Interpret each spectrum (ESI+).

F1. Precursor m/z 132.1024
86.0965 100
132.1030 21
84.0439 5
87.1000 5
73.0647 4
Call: Likely formula C6H13NO2 ([M+H]+, ion C6H14NO2+). Likely class: Carboxylic acids and derivatives. tR 446 s. Collision energy 20.
Possible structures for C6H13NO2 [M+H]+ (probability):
- Leucine, CC(C)CC(N)C(=O)O, p=0.28
- Isoleucine, CCC(C)C(N)C(=O)O, p=0.03
- something else, p=0.69

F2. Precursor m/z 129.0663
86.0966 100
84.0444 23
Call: The ion is C5H9N2O2+. This ion alone may not settle the call. Some main peaks are unassigned, so the spectrum may be mixed. tR 446 s. Collision energy 20.

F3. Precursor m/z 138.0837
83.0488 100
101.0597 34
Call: Best ion formula, uncertain: C5H13O4+. The selected precursor is its M+1 isotope peak. tR 447 s. Collision energy 20.

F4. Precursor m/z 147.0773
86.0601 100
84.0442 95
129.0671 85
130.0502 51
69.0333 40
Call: Likely formula C5H10N2O3 ([M+H]+, ion C5H11N2O3+). tR 449 s. Collision energy 20.
Possible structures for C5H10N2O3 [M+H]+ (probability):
- beta-Ureidoisobutyric acid, CC(CNC(N)=O)C(=O)O, p=0.30
- something else, p=0.70

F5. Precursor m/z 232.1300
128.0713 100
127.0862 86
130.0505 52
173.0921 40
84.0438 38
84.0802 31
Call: Tentatively N-acetylhomocitrulline, CC(=O)NC(CCCCNC(N)=O)C(=O)O (C9H17N3O4, [M+H]+). Likely class: Carboxylic acids and derivatives. tR 457 s. Collision energy 20.
Possible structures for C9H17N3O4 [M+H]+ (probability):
- N-acetylhomocitrulline, CC(=O)NC(CCCCNC(N)=O)C(=O)O, p=0.63
- something else, p=0.37

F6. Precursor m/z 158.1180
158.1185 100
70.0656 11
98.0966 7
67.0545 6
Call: Likely formula C8H15NO2 ([M+H]+, ion C8H16NO2+). tR 458 s. Collision energy 20.
Possible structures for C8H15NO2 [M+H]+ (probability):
- (1-methylpiperidin-4-yl) acetate, CC(=O)OC1CCN(C)CC1, p=0.09
- (1-methylpiperidin-3-yl) acetate, CC(=O)OC1CCCN(C)C1, p=0.06
- CC=C(C)CC(N)C(=O)OC (in silico), p=0.05
- something else, p=0.80

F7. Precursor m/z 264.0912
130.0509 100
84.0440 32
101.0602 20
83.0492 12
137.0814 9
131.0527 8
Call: Likely formula C10H17NO5S ([M+H]+, ion C10H18NO5S+). Likely class: Carboxylic acids and derivatives. tR 459 s. Collision energy 20.

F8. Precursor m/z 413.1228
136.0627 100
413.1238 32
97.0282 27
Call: Likely formula C15H20N6O6S ([M+H]+, ion C15H21N6O6S+). Likely class: 5'-deoxyribonucleosides. tR 460 s. Collision energy 20.
Possible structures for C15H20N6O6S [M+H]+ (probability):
- CC(=O)NC(CSCC1OC(n2cnc3c(N)ncnc32)C(O)C1O)C(=O)O (in silico), p=0.21
- something else, p=0.79

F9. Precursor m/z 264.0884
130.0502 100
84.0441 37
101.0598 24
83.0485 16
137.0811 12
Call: Likely formula C10H17NO5S ([M+H]+, ion C10H18NO5S+). Likely class: Carboxylic acids and derivatives. tR 461 s. Collision energy 20.

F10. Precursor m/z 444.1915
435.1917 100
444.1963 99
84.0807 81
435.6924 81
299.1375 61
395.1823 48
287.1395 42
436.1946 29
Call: Likely multiply charged ion. This ion alone may not settle the call. tR 461 s. Collision energy 20.

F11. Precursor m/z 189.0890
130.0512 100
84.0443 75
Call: Tentatively Aceglutamide, CC(=O)NC(CCC(N)=O)C(=O)O (C7H12N2O4, [M+H]+). Likely class: Carboxylic acids and derivatives. tR 479 s. Collision energy 20.
Possible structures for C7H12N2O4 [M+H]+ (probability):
- Aceglutamide, CC(=O)NC(CCC(N)=O)C(=O)O, p=0.68
- something else, p=0.32

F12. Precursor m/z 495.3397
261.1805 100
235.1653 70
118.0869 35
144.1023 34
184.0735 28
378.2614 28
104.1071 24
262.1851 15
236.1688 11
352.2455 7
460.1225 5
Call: Fragments with one fitting formula: 118.0869 C5H12NO2+, 104.1071 C5H14NO+. Often a marker: 104.1071 (choline); isomers are possible. tR 484 s. Collision energy 20.

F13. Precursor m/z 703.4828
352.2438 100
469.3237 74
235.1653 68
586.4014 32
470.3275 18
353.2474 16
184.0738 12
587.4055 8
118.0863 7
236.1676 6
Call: The ion at 352.2438 would be the monomer if this is a proton-bound dimer. Tentative formulas, best first: C40H68N2O6P+ (100% of fragment height). Fragments with one fitting formula: 118.0863 C5H12NO2+. tR 487 s. Collision energy 20.

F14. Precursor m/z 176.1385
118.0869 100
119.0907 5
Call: The ion is C7H18N3O2+. tR 496 s. Collision energy 20.
Possible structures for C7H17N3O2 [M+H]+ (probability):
- 3-[bis(2-hydroxyethyl)amino]propanimidamide, N=C(N)CCN(CCO)CCO, p=0.12
- something else, p=0.88

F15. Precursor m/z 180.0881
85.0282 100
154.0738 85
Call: Best ion formula, uncertain: C6H14NO5+. This scan alone may not settle the call. tR 498 s. Collision energy 20.

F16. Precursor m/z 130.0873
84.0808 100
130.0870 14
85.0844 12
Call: Likely formula C6H11NO2 ([M+H]+, ion C6H12NO2+). Likely class: Carboxylic acids and derivatives. tR 501 s. Collision energy 20.
Possible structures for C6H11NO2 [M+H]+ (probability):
- Pipecolic acid, O=C(O)C1CCCCN1, p=0.22
- cycloleucine, NC1(C(=O)O)CCCC1, p=0.06
- 4-Methyl-2-pyroolidine carboxylic acid, CC1CNC(C(=O)O)C1, p=0.03
- something else, p=0.69

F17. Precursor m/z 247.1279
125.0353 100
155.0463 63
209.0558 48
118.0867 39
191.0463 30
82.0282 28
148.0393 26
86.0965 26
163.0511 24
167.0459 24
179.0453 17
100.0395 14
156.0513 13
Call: Losses from the precursor: C5H7NO3 to 118.0867. Fragments with one fitting formula: 118.0867 C5H12NO2+, 86.0965 C5H12N+. Often a marker: 86.0965 (leucine or isoleucine immonium); isomers are possible. tR 502 s. Collision energy 20.

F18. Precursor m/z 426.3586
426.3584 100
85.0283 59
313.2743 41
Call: The ion is C25H48NO4+. Likely class: Fatty Acyls. This scan alone may not settle the call. tR 502 s. Collision energy 20.

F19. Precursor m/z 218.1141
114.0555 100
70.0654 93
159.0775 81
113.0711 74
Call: [M+H]+ of C8H15N3O4, probably Acetylcitrulline, CC(=O)NC(CCCNC(N)=O)C(=O)O. Likely class: Carboxylic acids and derivatives. tR 502 s. Collision energy 20.
Possible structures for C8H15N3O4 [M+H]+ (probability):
- Acetylcitrulline, CC(=O)NC(CCCNC(N)=O)C(=O)O, p=0.81
- something else, p=0.19

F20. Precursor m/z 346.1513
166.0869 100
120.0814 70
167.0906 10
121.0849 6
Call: Tentative formulas, best first: C15H24NO8+ (100% of fragment height). Losses from the precursor: C6H12O6 to 166.0869. Fragments with one fitting formula: 120.0814 C8H10N+. Often a marker: 120.0814 (phenylalanine immonium); isomers are possible. tR 534 s. Collision energy 20.

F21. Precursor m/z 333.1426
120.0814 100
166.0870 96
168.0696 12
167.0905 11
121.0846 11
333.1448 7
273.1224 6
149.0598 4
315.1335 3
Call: Tentative formulas, best first: C17H21N2O5+ (92% of fragment height). Fragments with one fitting formula: 120.0814 C8H10N+. Often a marker: 120.0814 (phenylalanine immonium); isomers are possible. tR 534 s. Collision energy 20.

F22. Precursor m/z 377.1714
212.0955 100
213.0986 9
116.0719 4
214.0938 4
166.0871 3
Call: Tentative formulas, best first: C19H25N2O6+ (100% of fragment height). tR 537 s. Collision energy 20.

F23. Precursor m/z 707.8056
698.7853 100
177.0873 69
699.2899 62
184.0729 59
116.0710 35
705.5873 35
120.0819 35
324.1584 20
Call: Fragments with one fitting formula: 120.0819 C8H10N+, 116.0710 C5H10NO2+. Often a marker: 120.0819 (phenylalanine immonium); isomers are possible. The spectrum may be mixed. tR 540 s. Collision energy 20.

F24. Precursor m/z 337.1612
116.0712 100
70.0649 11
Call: Best ion formula, uncertain: C13H25N2O8+. tR 545 s. Collision energy 20.
Possible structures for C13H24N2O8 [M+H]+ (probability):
- CC(=O)NC1C(O)OC(CO)C(O)C1OC(C)CNCC(=O)O, p=0.43
- something else, p=0.57

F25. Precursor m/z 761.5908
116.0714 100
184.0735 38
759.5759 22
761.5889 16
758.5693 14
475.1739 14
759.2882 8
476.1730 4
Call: Likely the lipid PC 34:1 (C42H82NO8P, [M+H]+). The selected precursor is its M+1 isotope peak. tR 546 s. Collision energy 20.

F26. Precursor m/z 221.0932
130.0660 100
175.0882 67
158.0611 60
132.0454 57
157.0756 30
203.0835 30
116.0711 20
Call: Tentatively Oxindolylalanine, NC(CC1C(=O)Nc2ccccc21)C(=O)O (C11H12N2O3, [M+H]+). tR 551 s. Collision energy 20.
Possible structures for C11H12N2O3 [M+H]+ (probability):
- Oxindolylalanine, NC(CC1C(=O)Nc2ccccc21)C(=O)O, p=0.62
- O=C(O)C1CC2c3ccccc3NOC2N1, p=0.04
- 2-(3-amino-2-oxo-3,4-dihydro-1H-quinolin-4-yl)acetic acid, NC1C(=O)Nc2ccccc2C1CC(=O)O, p=0.04
- O=C(O)C1CC2(O)c3ccccc3NC2N1, p=0.03
- something else, p=0.27

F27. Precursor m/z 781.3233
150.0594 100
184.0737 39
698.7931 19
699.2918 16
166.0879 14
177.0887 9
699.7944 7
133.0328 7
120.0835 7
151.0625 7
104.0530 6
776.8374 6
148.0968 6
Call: Likely multiply charged ion. This ion alone may not settle the call. tR 551 s. Collision energy 20.

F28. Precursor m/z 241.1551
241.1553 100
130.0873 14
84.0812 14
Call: Best ion formula, uncertain: C12H21N2O3+. This scan alone may not settle the call. tR 552 s. Collision energy 20.

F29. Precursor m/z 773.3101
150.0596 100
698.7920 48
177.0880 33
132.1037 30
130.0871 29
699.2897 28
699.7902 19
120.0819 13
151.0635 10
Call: Fragments with one fitting formula: 132.1037 C6H14NO2+, 120.0819 C8H10N+. The spectrum may be mixed. tR 554 s. Collision energy 20.

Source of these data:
Organism or sample type: Homo sapiens
Instrument: Bruker Impact II QqTOF
Preparation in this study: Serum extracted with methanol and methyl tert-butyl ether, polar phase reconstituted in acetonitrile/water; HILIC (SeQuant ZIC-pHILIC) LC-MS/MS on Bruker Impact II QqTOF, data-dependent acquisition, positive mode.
Clinical group: decompensated NAFLD-related cirrhosis
Method: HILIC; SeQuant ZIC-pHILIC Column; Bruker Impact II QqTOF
Material: serum
Sample: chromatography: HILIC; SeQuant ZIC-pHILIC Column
Project: Cirrhosis-related metabolomics study
Accession: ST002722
